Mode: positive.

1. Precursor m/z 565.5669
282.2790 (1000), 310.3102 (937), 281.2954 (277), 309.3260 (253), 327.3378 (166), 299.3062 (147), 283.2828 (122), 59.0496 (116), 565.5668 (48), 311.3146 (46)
[M+H]+ of C36H72N2O2; probably N-[2-(hexadecanoylamino)ethyl]octadecanamide, CCCCCCCCCCCCCCCCCC(=O)NCCNC(=O)CCCCCCCCCCCCCCC or a near isomer. Class: Fatty Acyls. Eluted at 9.1 min.
Possible structures for C36H72N2O2 [M+H]+ (probability): 0.73 N-[2-(hexadecanoylamino)ethyl]octadecanamide, CCCCCCCCCCCCCCCCCC(=O)NCCNC(=O)CCCCCCCCCCCCCCC; 0.27 none of these

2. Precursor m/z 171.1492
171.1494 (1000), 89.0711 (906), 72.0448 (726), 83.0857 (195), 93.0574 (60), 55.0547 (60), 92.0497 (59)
C9H19N2O+; most likely C9H18N2O as [M+H]+. No structure assigned. Eluted at 8.8 min.
Possible structures for C9H18N2O [M+H]+ (probability): 0.28 3-Cyclohexyl-1,1-dimethylurea, CN(C)C(=O)NC1CCCCC1; 0.72 none of these

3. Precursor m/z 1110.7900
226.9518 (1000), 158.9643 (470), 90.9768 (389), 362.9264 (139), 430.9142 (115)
Reads as salt cluster ion (C16H12O28F6Na15+). Eluted at 11.8 min.

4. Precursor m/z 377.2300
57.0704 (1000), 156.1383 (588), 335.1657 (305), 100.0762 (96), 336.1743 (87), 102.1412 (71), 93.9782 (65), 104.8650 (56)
Tentative composition C20H34NaO5+. Another ion of the same compound would help confirm this. Eluted at 8.0 min.

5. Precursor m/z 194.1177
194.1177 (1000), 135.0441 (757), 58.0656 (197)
Precursor loses C3H9N to 135.0441. [M]+ of C11H16NO2; best candidate, uncertain: (4-carboxyphenyl)methyl-trimethylazanium, C[N+](C)(C)Cc1ccc(C(=O)O)cc1. Eluted at 8.2 min.
Possible structures for C11H16NO2 [M]+ (probability): 0.58 (4-carboxyphenyl)methyl-trimethylazanium, C[N+](C)(C)Cc1ccc(C(=O)O)cc1; 0.06 (3-carboxyphenyl)methyl-trimethylazanium, C[N+](C)(C)Cc1cccc(C(=O)O)c1; 0.36 none of these

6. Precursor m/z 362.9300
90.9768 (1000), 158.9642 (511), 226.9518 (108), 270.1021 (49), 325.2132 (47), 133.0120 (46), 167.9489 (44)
Reads as salt cluster ion (C2H9O10SNa6+). Eluted at 8.9 min.

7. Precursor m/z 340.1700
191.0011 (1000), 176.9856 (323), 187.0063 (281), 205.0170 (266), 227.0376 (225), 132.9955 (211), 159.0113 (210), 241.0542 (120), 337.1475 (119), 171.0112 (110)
No confident match or formula. Eluted at 7.8 min.

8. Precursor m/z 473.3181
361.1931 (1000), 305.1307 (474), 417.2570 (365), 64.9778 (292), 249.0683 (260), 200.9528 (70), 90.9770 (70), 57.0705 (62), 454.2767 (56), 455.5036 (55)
Precursor loses C4H8 to 417.2570. C29H46O3P+; most likely C29H45O3P as [M+H]+. No structure assigned. Class: Benzene and substituted derivatives. Eluted at 8.9 min.
Possible structures for C29H45O3P [M+H]+ (probability): 0.25 CC(C)(C)c1ccc(OP(C)(=O)Oc2ccc(C(C)(C)C)cc2C(C)(C)C)c(C(C)(C)C)c1; 0.14 bis(2,4-ditert-butylphenyl) methyl phosphite, COP(Oc1ccc(C(C)(C)C)cc1C(C)(C)C)Oc1ccc(C(C)(C)C)cc1C(C)(C)C; 0.11 Cc1cc(C(C)(C)C)c(OP(O)Oc2ccc(C(C)(C)C)cc2C(C)(C)C)c(C(C)(C)C)c1; 0.50 none of these

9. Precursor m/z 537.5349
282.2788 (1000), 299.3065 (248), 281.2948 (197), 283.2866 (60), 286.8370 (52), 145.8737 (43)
Tentatively N-[2-(hexadecanoylamino)ethyl]hexadecanamide, CCCCCCCCCCCCCCCC(=O)NCCNC(=O)CCCCCCCCCCCCCCC or a related isomer (C34H68N2O2, [M+H]+). Class: Fatty Acyls. Eluted at 10.8 min.
Possible structures for C34H68N2O2 [M+H]+ (probability): 0.53 N-[2-(hexadecanoylamino)ethyl]hexadecanamide, CCCCCCCCCCCCCCCC(=O)NCCNC(=O)CCCCCCCCCCCCCCC; 0.47 none of these

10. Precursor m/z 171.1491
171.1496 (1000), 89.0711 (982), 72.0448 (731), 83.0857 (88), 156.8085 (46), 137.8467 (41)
C9H19N2O+; most likely C9H18N2O as [M+H]+. No structure assigned. Eluted at 9.9 min.
Possible structures for C9H18N2O [M+H]+ (probability): 0.28 3-Cyclohexyl-1,1-dimethylurea, CN(C)C(=O)NC1CCCCC1; 0.72 none of these

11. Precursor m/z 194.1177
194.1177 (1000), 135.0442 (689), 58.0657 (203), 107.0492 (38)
Precursor loses C3H9N to 135.0442. [M]+ of C11H16NO2; best candidate, uncertain: (4-carboxyphenyl)methyl-trimethylazanium, C[N+](C)(C)Cc1ccc(C(=O)O)cc1. Eluted at 8.7 min.
Possible structures for C11H16NO2 [M]+ (probability): 0.58 (4-carboxyphenyl)methyl-trimethylazanium, C[N+](C)(C)Cc1ccc(C(=O)O)cc1; 0.06 (3-carboxyphenyl)methyl-trimethylazanium, C[N+](C)(C)Cc1cccc(C(=O)O)c1; 0.36 none of these

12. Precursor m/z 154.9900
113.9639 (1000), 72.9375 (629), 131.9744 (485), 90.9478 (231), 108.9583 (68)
Likely inorganic or metal-containing ion. Eluted at 7.8 min.

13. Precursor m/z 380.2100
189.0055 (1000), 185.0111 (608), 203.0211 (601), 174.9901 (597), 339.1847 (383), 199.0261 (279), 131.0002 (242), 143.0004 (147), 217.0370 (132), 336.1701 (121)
Likely metal adduct ion. Eluted at 8.2 min.

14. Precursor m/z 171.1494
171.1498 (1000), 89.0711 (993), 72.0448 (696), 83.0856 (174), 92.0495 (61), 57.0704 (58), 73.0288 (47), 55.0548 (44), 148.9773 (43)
C9H19N2O+; most likely C9H18N2O as [M+H]+. No structure assigned. Eluted at 7.8 min.
Possible structures for C9H18N2O [M+H]+ (probability): 0.28 3-Cyclohexyl-1,1-dimethylurea, CN(C)C(=O)NC1CCCCC1; 0.72 none of these

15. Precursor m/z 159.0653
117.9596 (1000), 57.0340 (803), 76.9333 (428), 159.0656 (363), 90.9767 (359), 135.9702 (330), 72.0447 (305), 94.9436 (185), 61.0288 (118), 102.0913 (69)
Tentative composition C7H11O4+. Eluted at 7.8 min.

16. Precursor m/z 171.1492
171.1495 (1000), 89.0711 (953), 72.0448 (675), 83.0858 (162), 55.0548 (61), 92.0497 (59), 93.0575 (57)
C9H19N2O+; most likely C9H18N2O as [M+H]+. No structure assigned. Eluted at 9.3 min.
Possible structures for C9H18N2O [M+H]+ (probability): 0.28 3-Cyclohexyl-1,1-dimethylurea, CN(C)C(=O)NC1CCCCC1; 0.72 none of these

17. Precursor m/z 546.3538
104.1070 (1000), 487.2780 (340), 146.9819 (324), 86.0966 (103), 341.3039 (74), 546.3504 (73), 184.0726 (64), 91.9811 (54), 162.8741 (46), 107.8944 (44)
C26H54NNaO7P+; most likely C26H54NO7P as [M+Na]+. No structure assigned. Class: Glycerophospholipids. Eluted at 8.4 min.

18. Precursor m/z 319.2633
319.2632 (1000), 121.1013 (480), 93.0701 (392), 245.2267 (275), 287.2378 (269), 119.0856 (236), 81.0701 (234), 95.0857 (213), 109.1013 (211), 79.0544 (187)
Precursor loses CH4O to 287.2378. A weak lead: FA 20:3;O methyl ester, C21H36O3, [M+H-H2O]+. Eluted at 8.6 min.

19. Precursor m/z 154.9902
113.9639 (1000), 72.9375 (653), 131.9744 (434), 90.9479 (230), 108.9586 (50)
Likely inorganic or metal-containing ion. Eluted at 9.1 min.

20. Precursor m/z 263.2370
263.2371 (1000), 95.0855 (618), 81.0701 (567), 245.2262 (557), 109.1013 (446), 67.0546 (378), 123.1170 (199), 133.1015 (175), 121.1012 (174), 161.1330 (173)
Precursor loses H2O to 245.2262. Composition C18H31O+; not identified further. Class: Fatty Acyls. Eluted at 7.8 min.

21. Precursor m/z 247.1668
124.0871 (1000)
Tentative composition C12H19N6+. This scan alone may not settle the call. Eluted at 8.4 min.

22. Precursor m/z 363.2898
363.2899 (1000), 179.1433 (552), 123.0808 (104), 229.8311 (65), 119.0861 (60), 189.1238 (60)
Tentative composition C23H39O3+. Eluted at 7.9 min.
Possible structures for C23H38O3 [M+H]+ (probability): 0.30 C=CC(CCC)C(O)(C(=O)OC1CC(C)CCC1C(C)C)C1=CCCC1; 0.06 CC(CC1C2CCC(C2)C1C)C(=O)OCOC1CC2CCC1(C)C2(C)C; 0.64 none of these

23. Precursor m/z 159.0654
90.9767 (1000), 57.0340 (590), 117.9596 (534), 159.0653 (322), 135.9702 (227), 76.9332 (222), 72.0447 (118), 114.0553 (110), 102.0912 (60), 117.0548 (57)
Tentative composition C7H11O4+. Eluted at 8.4 min.

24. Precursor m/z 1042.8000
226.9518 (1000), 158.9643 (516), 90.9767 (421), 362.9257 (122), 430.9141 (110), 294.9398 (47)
Reads as salt cluster ion (C15H11O26F6Na14+). Eluted at 11.8 min.

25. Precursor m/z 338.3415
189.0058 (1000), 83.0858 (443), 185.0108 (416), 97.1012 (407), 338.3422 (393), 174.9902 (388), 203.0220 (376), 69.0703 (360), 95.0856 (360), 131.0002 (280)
Composition C22H44NO+; not identified further. Class: Fatty Acyls. Eluted at 8.2 min.

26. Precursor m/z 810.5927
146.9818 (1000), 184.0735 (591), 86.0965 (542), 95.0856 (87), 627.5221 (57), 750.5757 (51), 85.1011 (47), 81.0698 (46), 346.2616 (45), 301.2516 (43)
Small ions: 95.0856 C7H11+, 86.0965 C5H12N+. Eluted at 8.2 min.

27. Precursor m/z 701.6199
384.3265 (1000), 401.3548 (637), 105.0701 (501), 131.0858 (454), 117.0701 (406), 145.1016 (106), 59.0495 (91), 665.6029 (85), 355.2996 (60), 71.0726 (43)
Tentatively CCCCCCC(O)CCCCCCCCCCC(=O)NCc1cccc(CNC(=O)CCCCCCCCCCC(O)CCCCCC)c1 or a related isomer (C44H80N2O4, [M+H]+). Class: Fatty Acyls. Eluted at 8.8 min.
Possible structures for C44H80N2O4 [M+H]+ (probability): 0.52 CCCCCCC(O)CCCCCCCCCCC(=O)NCc1cccc(CNC(=O)CCCCCCCCCCC(O)CCCCCC)c1; 0.48 none of these

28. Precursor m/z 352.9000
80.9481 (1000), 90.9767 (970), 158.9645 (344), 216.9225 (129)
Likely inorganic or metal-containing ion. Eluted at 11.8 min.

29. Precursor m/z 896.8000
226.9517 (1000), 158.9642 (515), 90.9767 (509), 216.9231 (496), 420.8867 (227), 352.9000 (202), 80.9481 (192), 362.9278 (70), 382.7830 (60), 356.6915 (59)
Reads as salt cluster ion (C12H12O24ClNa14+). Eluted at 11.8 min.

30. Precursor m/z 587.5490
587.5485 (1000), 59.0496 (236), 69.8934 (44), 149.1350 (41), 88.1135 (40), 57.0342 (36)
[M+Na]+ of C36H72N2O2; probably N-[2-(hexadecanoylamino)ethyl]octadecanamide, CCCCCCCCCCCCCCCCCC(=O)NCCNC(=O)CCCCCCCCCCCCCCC or a near isomer. Class: Fatty Acyls. Another ion of the same compound would help confirm this. Eluted at 9.2 min.

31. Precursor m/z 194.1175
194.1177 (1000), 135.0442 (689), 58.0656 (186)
Precursor loses C3H9N to 135.0442. [M]+ of C11H16NO2; best candidate, uncertain: (4-carboxyphenyl)methyl-trimethylazanium, C[N+](C)(C)Cc1ccc(C(=O)O)cc1. Eluted at 9.2 min.
Possible structures for C11H16NO2 [M]+ (probability): 0.58 (4-carboxyphenyl)methyl-trimethylazanium, C[N+](C)(C)Cc1ccc(C(=O)O)cc1; 0.06 (3-carboxyphenyl)methyl-trimethylazanium, C[N+](C)(C)Cc1cccc(C(=O)O)c1; 0.36 none of these

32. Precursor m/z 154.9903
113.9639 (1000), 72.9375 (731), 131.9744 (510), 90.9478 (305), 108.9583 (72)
Likely inorganic or metal-containing ion. Eluted at 8.3 min.

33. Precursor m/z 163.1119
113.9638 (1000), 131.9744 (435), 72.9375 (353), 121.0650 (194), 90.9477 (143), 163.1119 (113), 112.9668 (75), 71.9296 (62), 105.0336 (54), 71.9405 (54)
Likely inorganic or metal-containing ion. Eluted at 8.0 min.

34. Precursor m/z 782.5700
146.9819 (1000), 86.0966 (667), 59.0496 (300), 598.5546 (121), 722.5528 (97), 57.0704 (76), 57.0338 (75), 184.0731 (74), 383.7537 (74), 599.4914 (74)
Tentative composition C42H82NNaO8P+. Class: Glycerophospholipids. This scan alone may not settle the call. Eluted at 8.2 min.

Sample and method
Species: Mus musculus
Instrument: Q Exactive
Study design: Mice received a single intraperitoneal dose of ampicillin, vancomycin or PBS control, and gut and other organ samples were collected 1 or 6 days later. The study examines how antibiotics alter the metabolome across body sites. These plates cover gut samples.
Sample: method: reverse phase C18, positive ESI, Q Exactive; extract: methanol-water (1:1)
Data set: ABX 3D Mouse Plates 1-16
Tags: 3DMouse
